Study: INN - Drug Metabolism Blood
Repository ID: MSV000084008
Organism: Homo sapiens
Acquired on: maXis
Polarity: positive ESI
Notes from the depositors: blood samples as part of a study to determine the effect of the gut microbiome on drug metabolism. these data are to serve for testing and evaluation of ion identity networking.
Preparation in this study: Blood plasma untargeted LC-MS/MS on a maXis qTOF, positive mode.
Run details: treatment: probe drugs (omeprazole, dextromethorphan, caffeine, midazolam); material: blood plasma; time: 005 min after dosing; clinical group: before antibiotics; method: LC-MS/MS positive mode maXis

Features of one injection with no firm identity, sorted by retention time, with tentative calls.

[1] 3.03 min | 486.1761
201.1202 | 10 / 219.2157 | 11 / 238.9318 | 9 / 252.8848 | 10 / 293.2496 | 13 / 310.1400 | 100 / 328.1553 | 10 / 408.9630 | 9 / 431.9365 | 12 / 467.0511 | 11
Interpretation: Ion C23H29NNaO9+, likely [M+Na]+ of C23H29NO9; structure open. Class: Organooxygen compounds. Another ion of the same compound would help confirm this.
Fragment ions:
- 310.1400 = C17H21NNaO3+

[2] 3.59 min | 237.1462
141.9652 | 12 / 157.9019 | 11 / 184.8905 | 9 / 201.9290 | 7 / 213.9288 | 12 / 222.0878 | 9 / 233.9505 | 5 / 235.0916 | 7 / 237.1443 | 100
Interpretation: Ion formula probably C12H22NaO3+. Another ion of the same compound would help confirm this.

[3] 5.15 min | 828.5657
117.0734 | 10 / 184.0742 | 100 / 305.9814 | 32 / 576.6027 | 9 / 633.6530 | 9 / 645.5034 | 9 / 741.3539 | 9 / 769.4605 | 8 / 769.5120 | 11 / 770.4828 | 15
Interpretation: Ion formula probably C43H84NNaO10P+. Another ion of the same compound would help confirm this.
Fragment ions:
- 576.6027 = C39H78NO+

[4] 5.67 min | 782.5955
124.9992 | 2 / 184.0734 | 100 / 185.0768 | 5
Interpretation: Ion formula probably C45H85NO7P+.
Fragment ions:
- 184.0734 = C5H15NO4P+

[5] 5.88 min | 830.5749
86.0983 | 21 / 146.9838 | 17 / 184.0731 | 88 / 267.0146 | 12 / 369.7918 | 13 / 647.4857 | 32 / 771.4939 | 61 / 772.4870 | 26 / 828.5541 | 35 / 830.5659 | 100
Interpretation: Ion formula probably C46H82NNaO8P+. This scan alone may not settle the call.
Fragment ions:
- 86.0983 = C5H12N+
- 146.9838 = C4H4O4P+
- 771.4939 = C43H73NaO8P+ loss of C3H9N
- 772.4870 = C42H72NNaO8P+ loss of C4H10
- 830.5659 = precursor
